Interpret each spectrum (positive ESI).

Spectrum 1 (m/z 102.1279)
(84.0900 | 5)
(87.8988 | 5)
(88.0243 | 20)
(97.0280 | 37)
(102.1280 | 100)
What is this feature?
Tentative composition C6H16N+. Elutes at 210 s.

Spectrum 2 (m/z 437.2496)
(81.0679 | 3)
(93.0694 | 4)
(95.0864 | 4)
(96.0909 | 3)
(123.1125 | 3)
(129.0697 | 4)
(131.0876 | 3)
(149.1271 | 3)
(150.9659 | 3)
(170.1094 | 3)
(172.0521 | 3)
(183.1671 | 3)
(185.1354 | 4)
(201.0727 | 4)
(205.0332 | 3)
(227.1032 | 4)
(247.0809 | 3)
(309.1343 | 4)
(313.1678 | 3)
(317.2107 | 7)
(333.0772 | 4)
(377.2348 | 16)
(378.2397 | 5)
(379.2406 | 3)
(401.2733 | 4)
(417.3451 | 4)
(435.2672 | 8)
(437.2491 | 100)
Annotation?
Mass differences fit HCl to 401.2733. By mass alone: 129.0697 C10H9+, 95.0864 C7H11+, 93.0694 C7H9+. No confident formula. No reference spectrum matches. Elutes at 217 s.

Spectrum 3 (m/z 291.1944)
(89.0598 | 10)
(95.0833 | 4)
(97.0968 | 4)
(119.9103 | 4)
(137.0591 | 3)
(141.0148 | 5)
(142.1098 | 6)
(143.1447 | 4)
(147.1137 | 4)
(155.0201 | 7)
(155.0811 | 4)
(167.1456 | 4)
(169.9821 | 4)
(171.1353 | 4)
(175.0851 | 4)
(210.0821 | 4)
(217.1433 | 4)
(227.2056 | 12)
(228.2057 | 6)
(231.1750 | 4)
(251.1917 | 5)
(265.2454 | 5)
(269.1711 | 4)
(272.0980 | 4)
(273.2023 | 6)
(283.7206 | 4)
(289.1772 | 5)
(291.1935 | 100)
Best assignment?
By mass alone: 89.0598 C4H9O2+. Possible markers: 89.0598 (polyethylene glycol unit). No confident formula. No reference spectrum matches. Elutes at 225 s.

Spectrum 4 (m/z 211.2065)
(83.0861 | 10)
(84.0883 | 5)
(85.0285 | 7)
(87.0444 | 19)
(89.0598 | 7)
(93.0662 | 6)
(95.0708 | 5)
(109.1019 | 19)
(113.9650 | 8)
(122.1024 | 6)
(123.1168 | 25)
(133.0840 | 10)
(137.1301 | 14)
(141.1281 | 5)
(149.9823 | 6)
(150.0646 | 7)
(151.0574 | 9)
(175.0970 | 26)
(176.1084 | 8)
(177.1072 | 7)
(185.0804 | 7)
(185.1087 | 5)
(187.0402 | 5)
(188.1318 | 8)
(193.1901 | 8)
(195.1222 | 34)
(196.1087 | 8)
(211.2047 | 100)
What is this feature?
By mass alone: 141.1281 C9H17O+, 123.1168 C9H15+, 109.1019 C8H13+, 83.0861 C6H11+. No confident formula. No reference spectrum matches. Elutes at 229 s.

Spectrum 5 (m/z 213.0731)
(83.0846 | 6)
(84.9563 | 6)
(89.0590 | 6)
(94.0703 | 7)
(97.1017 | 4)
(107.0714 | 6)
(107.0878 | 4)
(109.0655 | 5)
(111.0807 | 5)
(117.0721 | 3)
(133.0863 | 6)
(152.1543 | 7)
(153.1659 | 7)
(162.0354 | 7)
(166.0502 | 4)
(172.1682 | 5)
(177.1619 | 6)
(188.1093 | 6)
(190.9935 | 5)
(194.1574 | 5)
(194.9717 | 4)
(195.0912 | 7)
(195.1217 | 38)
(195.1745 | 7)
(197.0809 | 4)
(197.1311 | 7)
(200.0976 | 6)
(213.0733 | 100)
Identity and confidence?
By mass alone: 133.0863 C6H13O3+, 111.0807 C7H11O+, 89.0590 C4H9O2+, 83.0846 C6H11+. Possible markers: 89.0590 (polyethylene glycol unit). No confident formula. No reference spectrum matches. Elutes at 233 s.

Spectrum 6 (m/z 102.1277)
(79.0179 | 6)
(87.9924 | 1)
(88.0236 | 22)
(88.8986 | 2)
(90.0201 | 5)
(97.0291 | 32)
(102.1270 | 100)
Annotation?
Tentative composition C6H16N+. A better scan would help confirm this. Elutes at 238 s.

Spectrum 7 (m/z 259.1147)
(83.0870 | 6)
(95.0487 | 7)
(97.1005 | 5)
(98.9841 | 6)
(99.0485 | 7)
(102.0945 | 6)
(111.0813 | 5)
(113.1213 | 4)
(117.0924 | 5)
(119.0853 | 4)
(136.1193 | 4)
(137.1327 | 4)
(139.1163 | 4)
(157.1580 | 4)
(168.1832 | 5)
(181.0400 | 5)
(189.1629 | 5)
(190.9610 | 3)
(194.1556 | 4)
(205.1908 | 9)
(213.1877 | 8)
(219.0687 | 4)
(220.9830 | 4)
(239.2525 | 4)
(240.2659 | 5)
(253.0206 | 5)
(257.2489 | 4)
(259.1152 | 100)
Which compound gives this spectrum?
By mass alone: 119.0853 C9H11+, 97.1005 C7H13+. No confident formula. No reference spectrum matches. Elutes at 241 s.

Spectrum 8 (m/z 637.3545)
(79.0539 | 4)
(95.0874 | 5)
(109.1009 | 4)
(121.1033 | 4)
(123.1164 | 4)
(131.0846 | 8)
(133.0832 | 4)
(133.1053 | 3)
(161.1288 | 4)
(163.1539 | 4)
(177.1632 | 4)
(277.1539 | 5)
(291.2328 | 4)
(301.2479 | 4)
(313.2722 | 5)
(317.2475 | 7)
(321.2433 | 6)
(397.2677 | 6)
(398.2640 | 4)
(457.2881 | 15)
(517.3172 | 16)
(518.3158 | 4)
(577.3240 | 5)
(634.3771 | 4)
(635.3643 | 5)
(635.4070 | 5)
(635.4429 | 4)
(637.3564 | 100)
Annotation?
Mass differences fit C6H12O6 to 457.2881. By mass alone: 131.0846 C10H11+, 123.1164 C9H15+, 109.1009 C8H13+, 79.0539 C6H7+. No confident formula. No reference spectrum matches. Elutes at 249 s.

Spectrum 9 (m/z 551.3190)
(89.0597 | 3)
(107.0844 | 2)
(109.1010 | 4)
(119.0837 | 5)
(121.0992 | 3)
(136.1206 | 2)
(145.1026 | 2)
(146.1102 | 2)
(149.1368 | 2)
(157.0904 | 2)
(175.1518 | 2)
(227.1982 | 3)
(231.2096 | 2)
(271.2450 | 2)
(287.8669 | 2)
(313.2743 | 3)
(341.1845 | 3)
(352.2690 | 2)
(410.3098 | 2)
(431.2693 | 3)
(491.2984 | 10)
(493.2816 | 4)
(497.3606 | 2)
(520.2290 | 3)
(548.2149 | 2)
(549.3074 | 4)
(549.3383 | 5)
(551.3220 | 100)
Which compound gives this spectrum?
Tentative composition C28H48NaO9+. Elutes at 250 s.

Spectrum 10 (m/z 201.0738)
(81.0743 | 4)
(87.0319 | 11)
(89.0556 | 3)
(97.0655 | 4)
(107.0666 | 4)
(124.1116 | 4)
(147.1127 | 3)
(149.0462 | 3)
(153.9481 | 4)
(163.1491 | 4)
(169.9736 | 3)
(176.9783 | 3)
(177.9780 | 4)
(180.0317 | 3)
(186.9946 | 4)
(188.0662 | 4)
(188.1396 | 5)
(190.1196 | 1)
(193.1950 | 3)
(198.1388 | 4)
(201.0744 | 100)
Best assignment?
No confident formula. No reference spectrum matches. Elutes at 254 s.

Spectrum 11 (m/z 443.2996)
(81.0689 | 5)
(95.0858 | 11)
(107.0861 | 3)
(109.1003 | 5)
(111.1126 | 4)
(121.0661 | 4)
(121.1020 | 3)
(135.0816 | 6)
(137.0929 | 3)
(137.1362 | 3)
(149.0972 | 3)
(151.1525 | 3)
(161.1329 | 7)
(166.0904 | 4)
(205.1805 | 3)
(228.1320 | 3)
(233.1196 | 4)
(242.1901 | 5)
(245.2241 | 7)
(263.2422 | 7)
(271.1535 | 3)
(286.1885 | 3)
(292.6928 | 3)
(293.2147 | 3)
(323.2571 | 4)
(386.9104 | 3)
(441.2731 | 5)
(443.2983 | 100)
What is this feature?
Tentative composition C24H43O7+. Elutes at 260 s.

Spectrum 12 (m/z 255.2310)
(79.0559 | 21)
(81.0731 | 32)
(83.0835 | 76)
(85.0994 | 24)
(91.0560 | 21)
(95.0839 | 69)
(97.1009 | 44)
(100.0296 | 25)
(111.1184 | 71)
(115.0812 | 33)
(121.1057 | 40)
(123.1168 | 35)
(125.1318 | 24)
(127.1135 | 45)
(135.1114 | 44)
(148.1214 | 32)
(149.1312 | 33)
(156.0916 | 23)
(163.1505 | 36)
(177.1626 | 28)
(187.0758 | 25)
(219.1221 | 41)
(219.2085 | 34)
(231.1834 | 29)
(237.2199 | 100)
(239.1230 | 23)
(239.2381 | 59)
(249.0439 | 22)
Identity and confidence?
Mass differences fit H2O to 237.2199, 2 H2O to 219.2085. By mass alone: 125.1318 C9H17+, 123.1168 C9H15+, 97.1009 C7H13+. No confident formula. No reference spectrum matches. Elutes at 260 s.

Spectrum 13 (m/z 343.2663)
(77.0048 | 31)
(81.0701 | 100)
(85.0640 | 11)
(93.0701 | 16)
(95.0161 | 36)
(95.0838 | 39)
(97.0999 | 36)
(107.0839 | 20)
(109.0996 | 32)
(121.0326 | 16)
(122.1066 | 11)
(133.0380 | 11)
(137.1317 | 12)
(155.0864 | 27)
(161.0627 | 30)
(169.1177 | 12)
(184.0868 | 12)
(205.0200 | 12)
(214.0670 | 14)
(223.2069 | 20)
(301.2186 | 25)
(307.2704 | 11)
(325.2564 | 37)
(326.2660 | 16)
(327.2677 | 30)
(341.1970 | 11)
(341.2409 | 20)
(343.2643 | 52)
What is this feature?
Mass differences fit H2O to 325.2564, C3H6 to 301.2186. By mass alone: 137.1317 C10H17+, 93.0701 C7H9+, 81.0701 C6H9+. No confident formula. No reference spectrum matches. Elutes at 260 s.

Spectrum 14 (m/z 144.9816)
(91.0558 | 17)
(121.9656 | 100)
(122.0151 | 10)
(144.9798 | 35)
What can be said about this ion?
Tentative composition C2H7ClO3P+. Much of the strong signal is not assigned to this ion. Elutes at 265 s.

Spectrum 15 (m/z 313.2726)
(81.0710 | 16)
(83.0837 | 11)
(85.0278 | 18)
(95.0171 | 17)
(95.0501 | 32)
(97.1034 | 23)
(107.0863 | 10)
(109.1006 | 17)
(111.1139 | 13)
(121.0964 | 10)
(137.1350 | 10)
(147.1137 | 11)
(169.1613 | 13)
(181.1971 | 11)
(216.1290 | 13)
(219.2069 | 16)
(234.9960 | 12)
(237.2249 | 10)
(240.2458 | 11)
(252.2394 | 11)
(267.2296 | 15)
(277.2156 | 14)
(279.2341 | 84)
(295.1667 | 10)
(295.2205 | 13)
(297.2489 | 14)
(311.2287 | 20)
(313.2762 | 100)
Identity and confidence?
Mass differences fit C2H6O to 267.2296. By mass alone: 109.1006 C8H13+, 107.0863 C8H11+, 85.0278 C4H5O2+. No confident formula. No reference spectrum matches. Elutes at 269 s.

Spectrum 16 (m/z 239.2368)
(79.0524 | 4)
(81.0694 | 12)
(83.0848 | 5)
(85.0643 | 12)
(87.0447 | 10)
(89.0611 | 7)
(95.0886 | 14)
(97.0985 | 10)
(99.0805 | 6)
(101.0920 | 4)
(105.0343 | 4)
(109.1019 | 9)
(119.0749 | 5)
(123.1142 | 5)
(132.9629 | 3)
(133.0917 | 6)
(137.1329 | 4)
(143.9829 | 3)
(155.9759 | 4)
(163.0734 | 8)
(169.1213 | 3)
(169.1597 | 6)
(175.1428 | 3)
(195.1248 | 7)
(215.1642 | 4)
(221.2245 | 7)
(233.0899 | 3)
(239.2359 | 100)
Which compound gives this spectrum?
Tentative composition C16H31O+. Elutes at 276 s.

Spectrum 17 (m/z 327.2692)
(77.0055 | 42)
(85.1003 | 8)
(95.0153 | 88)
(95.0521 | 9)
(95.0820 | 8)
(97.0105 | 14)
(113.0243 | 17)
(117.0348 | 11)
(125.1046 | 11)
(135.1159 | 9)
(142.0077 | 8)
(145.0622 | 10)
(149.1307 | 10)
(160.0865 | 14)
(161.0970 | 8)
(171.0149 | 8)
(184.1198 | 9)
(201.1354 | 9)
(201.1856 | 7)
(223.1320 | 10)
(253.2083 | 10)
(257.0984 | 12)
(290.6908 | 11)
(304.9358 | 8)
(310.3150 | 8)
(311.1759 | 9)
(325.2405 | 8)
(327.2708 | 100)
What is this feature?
By mass alone: 135.1159 C10H15+, 85.1003 C6H13+. No confident formula. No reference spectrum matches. Elutes at 283 s.

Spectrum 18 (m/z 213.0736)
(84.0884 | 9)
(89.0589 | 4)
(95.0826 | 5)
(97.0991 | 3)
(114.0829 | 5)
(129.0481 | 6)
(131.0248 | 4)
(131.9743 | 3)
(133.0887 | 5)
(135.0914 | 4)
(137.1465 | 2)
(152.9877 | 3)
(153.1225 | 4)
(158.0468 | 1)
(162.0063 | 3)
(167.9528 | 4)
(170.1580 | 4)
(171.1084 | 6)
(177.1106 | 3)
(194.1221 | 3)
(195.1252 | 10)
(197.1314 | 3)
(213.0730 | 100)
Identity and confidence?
By mass alone: 89.0589 C4H9O2+. Possible markers: 89.0589 (polyethylene glycol unit). No confident formula. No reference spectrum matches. Elutes at 290 s.

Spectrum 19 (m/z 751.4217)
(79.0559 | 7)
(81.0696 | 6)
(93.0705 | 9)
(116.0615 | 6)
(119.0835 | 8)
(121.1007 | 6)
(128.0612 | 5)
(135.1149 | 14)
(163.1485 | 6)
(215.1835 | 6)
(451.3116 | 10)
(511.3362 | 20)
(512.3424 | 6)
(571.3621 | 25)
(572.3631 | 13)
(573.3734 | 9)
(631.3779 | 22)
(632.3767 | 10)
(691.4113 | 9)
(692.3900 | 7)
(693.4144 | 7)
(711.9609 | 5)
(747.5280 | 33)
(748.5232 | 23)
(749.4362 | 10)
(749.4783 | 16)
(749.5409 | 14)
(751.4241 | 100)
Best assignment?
By mass alone: 163.1485 C12H19+, 121.1007 C9H13+, 93.0705 C7H9+, 81.0696 C6H9+. No confident formula. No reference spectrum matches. Elutes at 292 s.

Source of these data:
MS platform: maXis
Run details: run type: blank
Dataset: AMG 500 09202016
Repository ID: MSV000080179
